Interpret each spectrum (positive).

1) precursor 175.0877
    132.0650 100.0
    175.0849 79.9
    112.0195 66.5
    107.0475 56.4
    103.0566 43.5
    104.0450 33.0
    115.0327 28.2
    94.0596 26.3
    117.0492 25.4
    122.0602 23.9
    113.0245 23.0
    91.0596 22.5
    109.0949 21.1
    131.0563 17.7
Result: Ion formula probably C10H11N2O+. A better scan would help confirm this. Some main peaks are unassigned, so the spectrum may be mixed. RT 644 s.

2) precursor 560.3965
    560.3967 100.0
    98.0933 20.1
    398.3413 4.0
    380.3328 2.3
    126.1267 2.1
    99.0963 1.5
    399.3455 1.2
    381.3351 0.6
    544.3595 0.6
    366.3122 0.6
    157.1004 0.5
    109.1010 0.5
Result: Ion formula probably C33H54NO6+. RT 646 s.

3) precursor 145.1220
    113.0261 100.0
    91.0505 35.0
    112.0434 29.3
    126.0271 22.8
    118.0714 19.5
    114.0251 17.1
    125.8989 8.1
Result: Ion formula probably C8H17O2+. A better scan would help confirm this. Some main peaks are unassigned, so the spectrum may be mixed. RT 648 s.

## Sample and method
Source: Bacillus subtilis
MS platform: micrOTOF-Q II
Study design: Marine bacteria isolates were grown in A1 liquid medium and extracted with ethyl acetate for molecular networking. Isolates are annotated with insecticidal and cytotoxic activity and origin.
Extract: ethyl acetate
Method: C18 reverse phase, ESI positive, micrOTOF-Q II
Insecticidal activity class: C
Medium: A1 liquid medium
Material: bacterial culture extract
Data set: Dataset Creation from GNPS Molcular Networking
Tags: Marine, Bacteria
